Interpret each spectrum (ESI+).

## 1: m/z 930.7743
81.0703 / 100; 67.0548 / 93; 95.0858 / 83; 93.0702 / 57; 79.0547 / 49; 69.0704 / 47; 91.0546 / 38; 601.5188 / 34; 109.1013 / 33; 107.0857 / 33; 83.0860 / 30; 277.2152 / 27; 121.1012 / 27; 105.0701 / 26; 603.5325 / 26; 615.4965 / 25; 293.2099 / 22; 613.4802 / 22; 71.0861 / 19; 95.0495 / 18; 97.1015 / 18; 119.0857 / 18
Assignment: Best ion formula, uncertain: C57H104NO8+. Eluted at 4.3 min.
Assigned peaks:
- 67.0548 C5H7+
- 69.0704 C5H9+
- 71.0861 C5H11+
- 79.0547 C6H7+
- 81.0703 C6H9+
- 83.0860 C6H11+
- 91.0546 C7H7+
- 93.0702 C7H9+
- 95.0495 C6H7O+
- 95.0858 C7H11+
- 97.1015 C7H13+
- 105.0701 C8H9+
- 107.0857 C8H11+
- 109.1013 C8H13+
- 119.0857 C9H11+
- 121.1012 C9H13+
- 601.5188 C39H69O4+

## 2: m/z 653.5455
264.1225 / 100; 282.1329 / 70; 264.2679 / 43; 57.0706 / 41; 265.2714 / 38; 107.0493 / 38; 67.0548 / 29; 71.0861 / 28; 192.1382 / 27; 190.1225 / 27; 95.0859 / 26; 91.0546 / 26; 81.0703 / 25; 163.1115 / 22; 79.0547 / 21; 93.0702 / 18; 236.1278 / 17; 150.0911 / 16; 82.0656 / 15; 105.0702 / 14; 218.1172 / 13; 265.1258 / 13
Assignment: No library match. Formula: undetermined. Fragments with one fitting formula: 107.0493 C7H7O+, 105.0702 C8H9+, 95.0859 C7H11+, 93.0702 C7H9+, 91.0546 C7H7+, 82.0656 C5H8N+, 81.0703 C6H9+, 79.0547 C6H7+, 71.0861 C5H11+, 67.0548 C5H7+, 57.0706 C4H9+. Commonly read as 91.0546 (benzyl or tropylium), though other structures fit. Eluted at 4.4 min.

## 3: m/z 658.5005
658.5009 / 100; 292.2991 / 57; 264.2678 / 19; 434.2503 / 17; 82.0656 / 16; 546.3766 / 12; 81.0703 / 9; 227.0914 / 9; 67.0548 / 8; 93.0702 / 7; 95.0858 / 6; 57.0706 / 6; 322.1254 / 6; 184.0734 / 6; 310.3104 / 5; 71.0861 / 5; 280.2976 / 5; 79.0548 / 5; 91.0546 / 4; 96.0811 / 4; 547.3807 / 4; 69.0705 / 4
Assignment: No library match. Formula: undetermined. Fragments with one fitting formula: 96.0811 C6H10N+, 95.0858 C7H11+, 93.0702 C7H9+, 91.0546 C7H7+, 82.0656 C5H8N+, 81.0703 C6H9+, 79.0548 C6H7+, 71.0861 C5H11+, 69.0705 C5H9+, 67.0548 C5H7+, 57.0706 C4H9+. Eluted at 4.4 min.

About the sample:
MS platform: Q Exactive Plus
Study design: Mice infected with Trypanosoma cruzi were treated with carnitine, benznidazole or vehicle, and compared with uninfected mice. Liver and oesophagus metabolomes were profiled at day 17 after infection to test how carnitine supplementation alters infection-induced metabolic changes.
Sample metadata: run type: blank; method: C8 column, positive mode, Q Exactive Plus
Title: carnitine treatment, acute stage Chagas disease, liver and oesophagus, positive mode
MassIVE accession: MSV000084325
